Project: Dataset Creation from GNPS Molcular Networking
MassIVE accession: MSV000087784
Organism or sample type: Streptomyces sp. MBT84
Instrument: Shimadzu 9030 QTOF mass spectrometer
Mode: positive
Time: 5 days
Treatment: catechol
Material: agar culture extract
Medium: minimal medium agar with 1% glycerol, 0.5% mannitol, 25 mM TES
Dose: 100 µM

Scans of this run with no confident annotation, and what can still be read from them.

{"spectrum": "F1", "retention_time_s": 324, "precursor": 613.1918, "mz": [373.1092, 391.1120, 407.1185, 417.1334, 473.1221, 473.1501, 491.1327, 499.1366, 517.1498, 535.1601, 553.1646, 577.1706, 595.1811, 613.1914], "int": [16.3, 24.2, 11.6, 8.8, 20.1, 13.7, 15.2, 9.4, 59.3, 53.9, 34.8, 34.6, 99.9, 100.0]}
Losses from the precursor: H2O to 595.1811, 2 H2O to 577.1706. Ranked ion formulas (unconfirmed): C33H30FN4O5S+ (100% of fragment height); C30H28F3N4O7+ (100% of fragment height). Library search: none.

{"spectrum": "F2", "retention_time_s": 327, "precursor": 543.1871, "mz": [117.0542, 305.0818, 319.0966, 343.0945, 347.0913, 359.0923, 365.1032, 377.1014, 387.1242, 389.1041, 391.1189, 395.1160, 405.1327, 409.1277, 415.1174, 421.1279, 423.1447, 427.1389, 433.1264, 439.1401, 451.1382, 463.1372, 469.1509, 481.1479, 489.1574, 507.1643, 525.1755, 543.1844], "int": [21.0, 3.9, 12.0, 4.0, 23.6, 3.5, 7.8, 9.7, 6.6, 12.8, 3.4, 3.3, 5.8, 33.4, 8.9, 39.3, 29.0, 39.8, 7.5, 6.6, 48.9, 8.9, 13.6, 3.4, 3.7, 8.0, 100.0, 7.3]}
Ion formula probably C28H31O11+.
Peaks:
- 117.0542 C5H9O3+
- 319.0966 C20H15O4+
- 347.0913 C21H15O5+
- 365.1032 C21H17O6+
- 377.1014 C22H17O6+
- 405.1327 C24H21O6+
- 409.1277 C23H21O7+
- 415.1174 C25H19O6+
- 421.1279 C24H21O7+
- 423.1447 C24H23O7+
- 427.1389 C23H23O8+
- 433.1264 C25H21O7+
- 439.1401 C24H23O8+
- 451.1382 C25H23O8+ (C3H8O3 lost)
- 463.1372 C26H23O8+ (C2H8O3 lost)
- 469.1509 C25H25O9+ (C3H6O2 lost)
- 507.1643 C28H27O9+ (2 H2O lost)
- 525.1755 C28H29O10+ (H2O lost)
- 543.1844 C28H31O11+ precursor

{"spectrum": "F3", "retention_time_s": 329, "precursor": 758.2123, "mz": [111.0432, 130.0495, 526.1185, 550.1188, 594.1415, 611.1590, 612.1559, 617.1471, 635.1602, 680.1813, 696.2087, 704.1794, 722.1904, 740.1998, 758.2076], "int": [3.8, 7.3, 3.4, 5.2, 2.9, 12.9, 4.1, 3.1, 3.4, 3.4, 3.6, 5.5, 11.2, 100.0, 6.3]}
Losses from the precursor: H2O to 740.1998, 2 H2O to 722.1904. Small ions: 130.0495 C5H8NO3+. Formula: undetermined. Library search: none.

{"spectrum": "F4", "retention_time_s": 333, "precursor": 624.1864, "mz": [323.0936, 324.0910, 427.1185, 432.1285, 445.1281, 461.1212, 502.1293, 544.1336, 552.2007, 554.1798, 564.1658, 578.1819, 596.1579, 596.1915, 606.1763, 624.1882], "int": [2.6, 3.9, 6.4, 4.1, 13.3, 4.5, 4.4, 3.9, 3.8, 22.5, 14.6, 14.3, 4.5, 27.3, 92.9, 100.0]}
Losses from the precursor: H2O to 606.1763, CO to 596.1915, CH2O2 to 578.1819, C2H4O2 to 564.1658. Ranked ion formulas (unconfirmed): C35H30NO10+ (93% of fragment height); C30H35NNaO10S+ (93% of fragment height). Assuming C35H30NO10+: fragment formulas: 606.1763 C35H28NO9+, 596.1915 C34H30NO9+, 578.1819 C34H28NO8+, 564.1658 C33H26NO8+, 554.1798 C32H28NO8+, 552.2007 C33H30NO7+, 502.1293 C31H20NO6+, 461.1212 C26H21O8+, 445.1281 C26H21O7+, 432.1285 C21H22NO9+, 427.1185 C26H19O6+, 324.0910 C11H18NO10+. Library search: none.

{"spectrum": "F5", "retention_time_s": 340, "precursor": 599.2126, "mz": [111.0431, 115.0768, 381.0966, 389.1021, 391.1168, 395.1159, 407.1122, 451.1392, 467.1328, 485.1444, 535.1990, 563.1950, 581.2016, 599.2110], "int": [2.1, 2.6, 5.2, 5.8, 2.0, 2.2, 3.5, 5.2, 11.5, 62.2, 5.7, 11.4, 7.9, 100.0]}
C31H35O12+; most likely C31H34O12 as [M+H]+. No structure assigned.
Peaks:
- 381.0966 C21H17O7+
- 389.1021 C23H17O6+
- 407.1122 C23H19O7+
- 451.1392 C25H23O8+
- 467.1328 C25H23O9+
- 485.1444 C25H25O10+
- 581.2016 C31H33O11+ (H2O lost)
- 599.2110 C31H35O12+ precursor

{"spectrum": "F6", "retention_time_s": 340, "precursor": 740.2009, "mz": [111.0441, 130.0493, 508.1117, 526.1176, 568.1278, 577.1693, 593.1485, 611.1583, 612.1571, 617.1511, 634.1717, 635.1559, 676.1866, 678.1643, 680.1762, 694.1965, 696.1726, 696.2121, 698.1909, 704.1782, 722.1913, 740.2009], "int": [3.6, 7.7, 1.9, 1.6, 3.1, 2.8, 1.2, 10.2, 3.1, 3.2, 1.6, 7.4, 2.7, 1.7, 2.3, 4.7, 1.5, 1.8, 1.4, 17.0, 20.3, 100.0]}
Losses from the precursor: H2O to 722.1913, 2 H2O to 704.1782, CH2O2 to 694.1965, C5H7NO3 to 611.1583. Ranked ion formulas (unconfirmed): C30H37F3NO17+ (100% of fragment height); C36H38NO14S+ (96% of fragment height). The first would be C30H36F3NO17 as [M+H]+. Assuming C30H37F3NO17+: main product ions: 722.1913 C30H35F3NO16+, 704.1782 C30H33F3NO15+, 698.1909 C28H35F3NO16+, 696.2121 C29H37F3NO15+, 696.1726 C28H33F3NO16+, 694.1965 C29H35F3NO15+, 678.1643 C28H31F3NO15+, 635.1559 C27H30F3O14+, 634.1717 C27H31F3NO13+, 130.0493 C5H8NO3+, 111.0441 C6H7O2+. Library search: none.

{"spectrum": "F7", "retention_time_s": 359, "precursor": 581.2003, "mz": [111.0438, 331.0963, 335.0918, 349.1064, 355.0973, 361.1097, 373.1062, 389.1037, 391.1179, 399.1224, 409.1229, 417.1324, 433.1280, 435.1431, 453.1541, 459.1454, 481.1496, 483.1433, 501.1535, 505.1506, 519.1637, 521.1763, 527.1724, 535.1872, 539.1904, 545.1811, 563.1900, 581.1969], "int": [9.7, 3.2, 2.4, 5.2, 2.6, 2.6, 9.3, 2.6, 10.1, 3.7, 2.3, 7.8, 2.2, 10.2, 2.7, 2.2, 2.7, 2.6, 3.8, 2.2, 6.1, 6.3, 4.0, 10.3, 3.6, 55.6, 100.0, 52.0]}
Losses from the precursor: H2O to 563.1900, C6H10O4 to 435.1431. Ranked ion formulas (unconfirmed): C31H33O11+ (87% of fragment height). The first would be C31H32O11 as [M+H]+. Assuming C31H33O11+: main product ions: 563.1900 C31H31O10+, 545.1811 C31H29O9+, 519.1637 C29H27O9+, 435.1431 C25H23O7+, 417.1324 C25H21O6+, 391.1179 C23H19O6+, 373.1062 C23H17O5+, 349.1064 C21H17O5+, 111.0438 C6H7O2+. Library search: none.

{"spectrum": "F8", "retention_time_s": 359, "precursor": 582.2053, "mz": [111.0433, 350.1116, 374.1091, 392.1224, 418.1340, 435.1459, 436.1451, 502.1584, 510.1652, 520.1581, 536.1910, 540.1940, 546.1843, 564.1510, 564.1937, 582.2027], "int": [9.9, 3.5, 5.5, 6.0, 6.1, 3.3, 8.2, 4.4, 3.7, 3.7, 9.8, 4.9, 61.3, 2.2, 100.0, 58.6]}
Losses from the precursor: H2O to 564.1937, 2 H2O to 546.1843. Ranked ion formulas (unconfirmed): C27H33N3NaO10+ (93% of fragment height). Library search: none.
